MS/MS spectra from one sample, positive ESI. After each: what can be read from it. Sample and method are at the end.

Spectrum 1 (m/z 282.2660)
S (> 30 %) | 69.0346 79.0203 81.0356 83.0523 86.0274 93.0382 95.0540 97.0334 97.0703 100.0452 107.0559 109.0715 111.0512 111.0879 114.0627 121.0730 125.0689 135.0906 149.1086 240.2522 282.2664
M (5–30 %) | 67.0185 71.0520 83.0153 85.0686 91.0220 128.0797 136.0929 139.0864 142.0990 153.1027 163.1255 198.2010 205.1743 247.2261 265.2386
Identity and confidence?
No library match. No confident formula. Precursor loses NH3 to 265.2386. Observed at 5.9 min.

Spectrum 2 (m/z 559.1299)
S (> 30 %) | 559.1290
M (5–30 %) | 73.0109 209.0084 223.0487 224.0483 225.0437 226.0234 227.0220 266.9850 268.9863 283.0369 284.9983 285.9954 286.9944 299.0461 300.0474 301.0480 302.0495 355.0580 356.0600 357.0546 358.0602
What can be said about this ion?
Ion formula probably C26H25ClN6NaO3S+. This scan alone may not settle the call. (p = 0.69). Observed at 6.2 min.
Candidates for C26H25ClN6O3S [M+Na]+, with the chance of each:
- N#CCCN(C1CCCC1)S(=O)(=O)c1ccc(Nc2ncc3c(n2)-c2ccc(Cl)cc2NC(=O)C3)cc1, p=0.08
- [C-]#[N+]CCN(C1CCCC1)S(=O)(=O)c1ccc(Nc2ncc3c(n2)-c2ccc(Cl)cc2NC(=O)C3)cc1, p=0.03
- none of these, p=0.89
Peak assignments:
- 559.1290 = C26H25ClN6NaO3S+ (precursor)
- 300.0474 = C19H10NOS+
- 286.9944 = C10H5ClN4NaO3+
- 209.0084 = C7H7ClN2NaO2+
- 73.0109 = C3H5S+

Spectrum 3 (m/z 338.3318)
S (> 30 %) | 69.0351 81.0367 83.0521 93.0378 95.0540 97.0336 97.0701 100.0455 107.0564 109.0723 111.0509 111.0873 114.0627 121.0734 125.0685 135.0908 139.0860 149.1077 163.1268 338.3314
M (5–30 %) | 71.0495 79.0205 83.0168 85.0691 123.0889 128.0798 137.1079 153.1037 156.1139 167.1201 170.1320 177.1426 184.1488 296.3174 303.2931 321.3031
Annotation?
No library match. No confident formula. Precursor loses H2O + NH3 to 303.2931. Fragments with one fitting formula: 137.1079 C8H13N2+, 71.0495 C4H7O+. Observed at 6.8 min.

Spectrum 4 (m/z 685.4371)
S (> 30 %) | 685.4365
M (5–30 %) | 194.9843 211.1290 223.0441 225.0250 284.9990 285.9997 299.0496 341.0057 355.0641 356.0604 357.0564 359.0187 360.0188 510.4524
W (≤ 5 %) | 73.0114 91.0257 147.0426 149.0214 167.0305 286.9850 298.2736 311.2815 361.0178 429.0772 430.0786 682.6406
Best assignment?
The ion is C42H63NaO4P+. This ion alone may not settle the call. Observed at 6.9 min.

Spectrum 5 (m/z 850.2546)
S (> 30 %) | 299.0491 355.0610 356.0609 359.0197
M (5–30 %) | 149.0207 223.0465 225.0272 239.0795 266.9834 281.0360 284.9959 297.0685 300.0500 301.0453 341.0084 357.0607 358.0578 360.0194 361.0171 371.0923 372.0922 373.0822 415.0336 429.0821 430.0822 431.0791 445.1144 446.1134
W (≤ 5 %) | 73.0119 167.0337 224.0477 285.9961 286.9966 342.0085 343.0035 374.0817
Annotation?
Ion formula probably C42H44NO18+. This ion alone may not settle the call. (p = 0.77). Observed at 7.6 min.
Peak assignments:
- 446.1134 = C14H24NO15+
- 445.1144 = C22H21O10+
- 430.0822 = C13H20NO15+
- 429.0821 = C21H17O10+
- 372.0922 = C15H18NO10+
- 371.0923 = C23H15O5+
- 360.0194 = C12H10NO12+
- 357.0607 = C18H13O8+
- 356.0609 = C14H14NO10+
- 284.9959 = C6H7NO12+•
- 281.0360 = C5H13O13+
- 266.9834 = C3H7O14+
- 167.0337 = C8H7O4+

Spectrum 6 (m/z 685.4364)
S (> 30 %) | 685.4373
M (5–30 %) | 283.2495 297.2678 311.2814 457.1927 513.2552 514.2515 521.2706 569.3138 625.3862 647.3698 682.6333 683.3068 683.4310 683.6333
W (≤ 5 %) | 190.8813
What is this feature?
The ion is C42H63NaO4P+. This ion alone may not settle the call. Observed at 7.8 min.

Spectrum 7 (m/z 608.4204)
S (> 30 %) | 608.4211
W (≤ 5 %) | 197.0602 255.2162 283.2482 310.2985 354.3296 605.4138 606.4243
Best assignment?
Ion formula probably C31H64NO6P2+. This scan alone may not settle the call. Observed at 7.9 min.

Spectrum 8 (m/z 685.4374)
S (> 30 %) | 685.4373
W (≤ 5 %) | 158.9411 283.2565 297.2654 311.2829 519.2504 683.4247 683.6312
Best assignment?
The ion is C42H63NaO4P+. This ion alone may not settle the call. Observed at 8.2 min.

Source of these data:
Species named by the depositors: Skin microbe isolates
Mass spectrometer: impact HD
Material: culture extract of skin isolate
Extract: SPE HLB, 100% MeOH elution
Medium: TSB
Setting: human skin isolate
Dataset: Human Skin Microbiome Isolates
Accession: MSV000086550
